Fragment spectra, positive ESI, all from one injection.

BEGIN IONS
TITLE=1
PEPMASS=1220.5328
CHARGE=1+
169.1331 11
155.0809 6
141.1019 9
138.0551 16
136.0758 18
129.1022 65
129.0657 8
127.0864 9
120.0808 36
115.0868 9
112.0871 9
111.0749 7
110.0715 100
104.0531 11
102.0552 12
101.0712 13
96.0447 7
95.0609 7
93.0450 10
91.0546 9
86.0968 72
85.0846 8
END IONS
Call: Low-mass fragments fit 129.0657 C5H9N2O2+, 120.0808 C8H10N+, 115.0868 C5H11N2O+, 112.0871 C5H10N3+, 110.0715 C5H8N3+, 102.0552 C4H8NO2+, 101.0712 C4H9N2O+, 96.0447 C5H6NO+, 95.0609 C5H7N2+, 93.0450 C5H5N2+, 91.0546 C7H7+, 86.0968 C5H12N+. Commonly read as 120.0808 (phenylalanine immonium), 110.0715 (histidine immonium), though other structures fit. Eluted at 6.0 min.

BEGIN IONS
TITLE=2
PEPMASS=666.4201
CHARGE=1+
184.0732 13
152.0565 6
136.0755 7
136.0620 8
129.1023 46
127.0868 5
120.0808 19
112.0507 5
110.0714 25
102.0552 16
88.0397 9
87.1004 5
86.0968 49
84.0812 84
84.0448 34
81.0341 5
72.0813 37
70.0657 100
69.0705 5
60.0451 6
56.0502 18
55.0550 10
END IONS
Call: Low-mass fragments fit 120.0808 C8H10N+, 112.0507 C4H6N3O+, 110.0714 C5H8N3+, 102.0552 C4H8NO2+, 88.0397 C3H6NO2+, 86.0968 C5H12N+, 84.0812 C5H10N+, 84.0448 C4H6NO+, 81.0341 C5H5O+, 72.0813 C4H10N+, 70.0657 C4H8N+, 69.0705 C5H9+, 60.0451 C2H6NO+, 56.0502 C3H6N+, 55.0550 C4H7+. Commonly read as 120.0808 (phenylalanine immonium), 110.0714 (histidine immonium), 84.0812 (lysine or pipecolate immonium), though other structures fit. Eluted at 6.0 min.

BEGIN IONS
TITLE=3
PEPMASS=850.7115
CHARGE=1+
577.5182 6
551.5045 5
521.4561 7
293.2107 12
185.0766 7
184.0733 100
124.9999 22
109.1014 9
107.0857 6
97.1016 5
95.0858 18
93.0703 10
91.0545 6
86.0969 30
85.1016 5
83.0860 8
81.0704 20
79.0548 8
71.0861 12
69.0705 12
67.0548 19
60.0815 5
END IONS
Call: Low-mass fragments fit 109.1014 C8H13+, 107.0857 C8H11+, 97.1016 C7H13+, 95.0858 C7H11+, 93.0703 C7H9+, 91.0545 C7H7+, 86.0969 C5H12N+, 85.1016 C6H13+, 83.0860 C6H11+, 81.0704 C6H9+, 79.0548 C6H7+, 71.0861 C5H11+, 69.0705 C5H9+, 67.0548 C5H7+, 60.0815 C3H10N+. Eluted at 4.9 min.

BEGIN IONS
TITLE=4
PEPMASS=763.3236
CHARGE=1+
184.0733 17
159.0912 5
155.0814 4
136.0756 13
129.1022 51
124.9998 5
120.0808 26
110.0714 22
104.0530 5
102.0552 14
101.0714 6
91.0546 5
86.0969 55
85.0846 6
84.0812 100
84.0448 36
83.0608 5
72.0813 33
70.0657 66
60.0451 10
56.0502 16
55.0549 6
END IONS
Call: Low-mass fragments fit 120.0808 C8H10N+, 110.0714 C5H8N3+, 102.0552 C4H8NO2+, 101.0714 C4H9N2O+, 86.0969 C5H12N+, 84.0812 C5H10N+, 84.0448 C4H6NO+, 72.0813 C4H10N+, 70.0657 C4H8N+, 60.0451 C2H6NO+, 56.0502 C3H6N+, 55.0549 C4H7+. Commonly read as 120.0808 (phenylalanine immonium), 110.0714 (histidine immonium), 84.0812 (lysine or pipecolate immonium), though other structures fit. Eluted at 6.0 min.

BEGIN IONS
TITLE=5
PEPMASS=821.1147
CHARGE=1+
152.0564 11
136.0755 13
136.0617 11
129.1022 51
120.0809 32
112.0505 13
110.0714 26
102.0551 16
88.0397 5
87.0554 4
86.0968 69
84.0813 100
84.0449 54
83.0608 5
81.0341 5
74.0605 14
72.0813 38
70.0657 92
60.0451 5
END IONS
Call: Low-mass fragments fit 120.0809 C8H10N+, 112.0505 C4H6N3O+, 110.0714 C5H8N3+, 102.0551 C4H8NO2+, 88.0397 C3H6NO2+, 86.0968 C5H12N+, 84.0813 C5H10N+, 84.0449 C4H6NO+, 81.0341 C5H5O+, 74.0605 C3H8NO+, 72.0813 C4H10N+, 70.0657 C4H8N+. Commonly read as 120.0809 (phenylalanine immonium), 110.0714 (histidine immonium), 86.0968 (leucine or isoleucine immonium), though other structures fit. Eluted at 6.2 min.

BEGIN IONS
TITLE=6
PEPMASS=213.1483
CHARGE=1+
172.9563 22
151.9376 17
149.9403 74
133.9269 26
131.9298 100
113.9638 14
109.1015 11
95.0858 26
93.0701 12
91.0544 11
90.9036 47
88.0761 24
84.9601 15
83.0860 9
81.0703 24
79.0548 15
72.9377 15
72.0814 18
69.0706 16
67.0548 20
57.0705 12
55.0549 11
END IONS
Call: Tentative composition C12H21O3+. Some main peaks are unassigned, so the spectrum may be mixed. Eluted at 6.3 min.

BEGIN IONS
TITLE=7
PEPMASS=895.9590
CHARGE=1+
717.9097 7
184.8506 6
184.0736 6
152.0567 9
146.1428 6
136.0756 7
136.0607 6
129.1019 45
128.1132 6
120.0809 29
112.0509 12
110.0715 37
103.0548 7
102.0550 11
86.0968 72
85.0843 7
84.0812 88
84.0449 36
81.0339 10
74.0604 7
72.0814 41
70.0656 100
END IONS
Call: Low-mass fragments fit 120.0809 C8H10N+, 112.0509 C4H6N3O+, 110.0715 C5H8N3+, 103.0548 C8H7+, 102.0550 C4H8NO2+, 86.0968 C5H12N+, 84.0812 C5H10N+, 84.0449 C4H6NO+, 81.0339 C5H5O+, 74.0604 C3H8NO+, 72.0814 C4H10N+, 70.0656 C4H8N+. Commonly read as 120.0809 (phenylalanine immonium), 110.0715 (histidine immonium), 84.0812 (lysine or pipecolate immonium), though other structures fit. Eluted at 6.2 min.

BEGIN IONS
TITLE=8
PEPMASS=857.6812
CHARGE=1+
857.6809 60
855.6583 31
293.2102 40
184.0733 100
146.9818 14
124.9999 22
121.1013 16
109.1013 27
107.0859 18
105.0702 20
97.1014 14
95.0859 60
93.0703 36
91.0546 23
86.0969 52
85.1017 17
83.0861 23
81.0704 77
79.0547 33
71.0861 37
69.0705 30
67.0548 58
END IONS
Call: Low-mass fragments fit 121.1013 C9H13+, 109.1013 C8H13+, 107.0859 C8H11+, 105.0702 C8H9+, 97.1014 C7H13+, 95.0859 C7H11+, 93.0703 C7H9+, 91.0546 C7H7+, 86.0969 C5H12N+, 85.1017 C6H13+, 83.0861 C6H11+, 81.0704 C6H9+, 79.0547 C6H7+, 71.0861 C5H11+, 69.0705 C5H9+, 67.0548 C5H7+. Commonly read as 91.0546 (benzyl or tropylium), though other structures fit. Eluted at 5.3 min.

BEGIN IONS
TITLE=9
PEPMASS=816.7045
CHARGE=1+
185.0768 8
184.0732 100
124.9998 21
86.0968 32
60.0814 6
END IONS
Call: A weak lead: SM 42:1;O2, C47H95N2O6P, [M+H]+. What was isolated is the M+1 isotope of that ion. Estimated probability 0.56. Eluted at 5.7 min.

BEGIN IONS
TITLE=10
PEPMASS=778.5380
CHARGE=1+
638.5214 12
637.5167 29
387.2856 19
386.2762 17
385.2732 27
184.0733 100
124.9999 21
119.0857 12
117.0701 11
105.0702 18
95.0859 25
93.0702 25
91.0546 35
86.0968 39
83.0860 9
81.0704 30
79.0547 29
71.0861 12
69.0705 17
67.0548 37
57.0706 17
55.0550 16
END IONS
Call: Tentative composition C44H77NO8P+. Estimated probability 0.52. Eluted at 4.0 min.
Peak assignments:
55.0550 C4H7+
57.0706 C4H9+
67.0548 C5H7+
69.0705 C5H9+
71.0861 C5H11+
79.0547 C6H7+
81.0704 C6H9+
83.0860 C6H11+
86.0968 C5H12N+
91.0546 C7H7+
93.0702 C7H9+
95.0859 C7H11+
105.0702 C8H9+
117.0701 C9H9+
119.0857 C9H11+
124.9999 C2H6O4P+

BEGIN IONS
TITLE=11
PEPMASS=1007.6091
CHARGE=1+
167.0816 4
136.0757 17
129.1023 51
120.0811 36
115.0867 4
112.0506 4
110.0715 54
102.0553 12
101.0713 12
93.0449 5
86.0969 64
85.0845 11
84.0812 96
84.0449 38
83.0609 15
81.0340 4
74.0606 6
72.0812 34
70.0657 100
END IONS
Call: Low-mass fragments fit 120.0811 C8H10N+, 110.0715 C5H8N3+, 102.0553 C4H8NO2+, 101.0713 C4H9N2O+, 86.0969 C5H12N+, 84.0812 C5H10N+, 84.0449 C4H6NO+, 83.0609 C4H7N2+, 74.0606 C3H8NO+, 72.0812 C4H10N+, 70.0657 C4H8N+. Commonly read as 120.0811 (phenylalanine immonium), 110.0715 (histidine immonium), 86.0969 (leucine or isoleucine immonium), though other structures fit. Eluted at 6.2 min.

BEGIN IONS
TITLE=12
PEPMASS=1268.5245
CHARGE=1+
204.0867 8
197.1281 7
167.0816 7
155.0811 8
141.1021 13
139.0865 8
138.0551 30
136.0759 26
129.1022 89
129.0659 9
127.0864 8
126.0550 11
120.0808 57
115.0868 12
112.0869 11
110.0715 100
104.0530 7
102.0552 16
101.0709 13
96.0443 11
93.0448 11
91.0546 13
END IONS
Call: Low-mass fragments fit 129.0659 C5H9N2O2+, 120.0808 C8H10N+, 115.0868 C5H11N2O+, 112.0869 C5H10N3+, 110.0715 C5H8N3+, 102.0552 C4H8NO2+, 101.0709 C4H9N2O+, 93.0448 C5H5N2+, 91.0546 C7H7+. Commonly read as 120.0808 (phenylalanine immonium), 110.0715 (histidine immonium), though other structures fit. Eluted at 6.0 min.

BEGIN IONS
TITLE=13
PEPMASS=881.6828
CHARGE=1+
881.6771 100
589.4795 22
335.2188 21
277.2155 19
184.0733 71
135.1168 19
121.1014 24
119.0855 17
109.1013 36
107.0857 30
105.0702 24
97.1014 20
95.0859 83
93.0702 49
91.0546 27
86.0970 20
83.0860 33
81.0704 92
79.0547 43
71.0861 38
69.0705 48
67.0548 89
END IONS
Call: Low-mass fragments fit 135.1168 C10H15+, 121.1014 C9H13+, 119.0855 C9H11+, 109.1013 C8H13+, 107.0857 C8H11+, 105.0702 C8H9+, 97.1014 C7H13+, 95.0859 C7H11+, 93.0702 C7H9+, 91.0546 C7H7+, 86.0970 C5H12N+, 83.0860 C6H11+, 81.0704 C6H9+, 79.0547 C6H7+, 71.0861 C5H11+, 69.0705 C5H9+, 67.0548 C5H7+. Commonly read as 91.0546 (benzyl or tropylium), though other structures fit. Eluted at 4.9 min.

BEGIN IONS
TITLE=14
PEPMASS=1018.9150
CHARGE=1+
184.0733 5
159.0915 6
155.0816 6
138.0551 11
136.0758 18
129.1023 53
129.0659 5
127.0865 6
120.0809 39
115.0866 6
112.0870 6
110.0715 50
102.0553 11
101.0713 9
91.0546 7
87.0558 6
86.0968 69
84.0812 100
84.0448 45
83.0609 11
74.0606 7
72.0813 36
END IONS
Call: Low-mass fragments fit 159.0915 C10H11N2+, 129.0659 C5H9N2O2+, 120.0809 C8H10N+, 115.0866 C5H11N2O+, 112.0870 C5H10N3+, 110.0715 C5H8N3+, 102.0553 C4H8NO2+, 101.0713 C4H9N2O+, 91.0546 C7H7+, 87.0558 C3H7N2O+, 86.0968 C5H12N+, 84.0812 C5H10N+, 84.0448 C4H6NO+, 83.0609 C4H7N2+, 74.0606 C3H8NO+, 72.0813 C4H10N+. Commonly read as 120.0809 (phenylalanine immonium), 110.0715 (histidine immonium), 84.0812 (lysine or pipecolate immonium), though other structures fit. Eluted at 6.0 min.

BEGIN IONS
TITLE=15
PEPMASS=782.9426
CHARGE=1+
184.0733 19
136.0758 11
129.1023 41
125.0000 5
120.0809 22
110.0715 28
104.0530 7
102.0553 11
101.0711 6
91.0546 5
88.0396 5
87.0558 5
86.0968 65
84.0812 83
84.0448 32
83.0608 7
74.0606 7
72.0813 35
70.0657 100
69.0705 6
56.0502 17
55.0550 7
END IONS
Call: Low-mass fragments fit 120.0809 C8H10N+, 110.0715 C5H8N3+, 102.0553 C4H8NO2+, 101.0711 C4H9N2O+, 91.0546 C7H7+, 88.0396 C3H6NO2+, 87.0558 C3H7N2O+, 86.0968 C5H12N+, 84.0812 C5H10N+, 84.0448 C4H6NO+, 83.0608 C4H7N2+, 74.0606 C3H8NO+, 72.0813 C4H10N+, 70.0657 C4H8N+, 69.0705 C5H9+, 56.0502 C3H6N+, 55.0550 C4H7+. Commonly read as 120.0809 (phenylalanine immonium), 110.0715 (histidine immonium), 84.0812 (lysine or pipecolate immonium), though other structures fit. Eluted at 6.0 min.

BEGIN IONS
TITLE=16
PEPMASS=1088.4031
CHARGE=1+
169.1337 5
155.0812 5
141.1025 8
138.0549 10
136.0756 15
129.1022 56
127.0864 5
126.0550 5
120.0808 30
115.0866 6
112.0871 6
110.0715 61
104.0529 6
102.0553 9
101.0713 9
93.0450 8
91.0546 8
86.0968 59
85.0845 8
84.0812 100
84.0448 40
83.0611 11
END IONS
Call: Low-mass fragments fit 120.0808 C8H10N+, 115.0866 C5H11N2O+, 112.0871 C5H10N3+, 110.0715 C5H8N3+, 102.0553 C4H8NO2+, 101.0713 C4H9N2O+, 93.0450 C5H5N2+, 91.0546 C7H7+, 86.0968 C5H12N+, 84.0812 C5H10N+, 84.0448 C4H6NO+, 83.0611 C4H7N2+. Commonly read as 120.0808 (phenylalanine immonium), 110.0715 (histidine immonium), 86.0968 (leucine or isoleucine immonium), though other structures fit. Eluted at 6.1 min.

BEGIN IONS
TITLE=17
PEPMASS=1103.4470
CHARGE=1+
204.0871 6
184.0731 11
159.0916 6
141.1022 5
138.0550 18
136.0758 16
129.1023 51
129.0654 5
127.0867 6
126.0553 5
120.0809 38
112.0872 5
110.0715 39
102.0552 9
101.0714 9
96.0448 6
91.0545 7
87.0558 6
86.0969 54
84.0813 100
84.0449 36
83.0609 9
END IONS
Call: Low-mass fragments fit 159.0916 C10H11N2+, 129.0654 C5H9N2O2+, 120.0809 C8H10N+, 112.0872 C5H10N3+, 110.0715 C5H8N3+, 102.0552 C4H8NO2+, 101.0714 C4H9N2O+, 96.0448 C5H6NO+, 91.0545 C7H7+, 87.0558 C3H7N2O+, 86.0969 C5H12N+, 84.0813 C5H10N+, 84.0449 C4H6NO+, 83.0609 C4H7N2+. Commonly read as 120.0809 (phenylalanine immonium), 110.0715 (histidine immonium), 84.0813 (lysine or pipecolate immonium), though other structures fit. Eluted at 5.9 min.

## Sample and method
Organism or sample type: Mus musculus
Mass spectrometer: Q Exactive
Extract: methanol-water (1:1)
Treatment: carnitine
Material: heart slices
Method: C8 column, positive mode, Q Exactive
Latitude and longitude as deposited: 35.19 N, 97.44 W
Title: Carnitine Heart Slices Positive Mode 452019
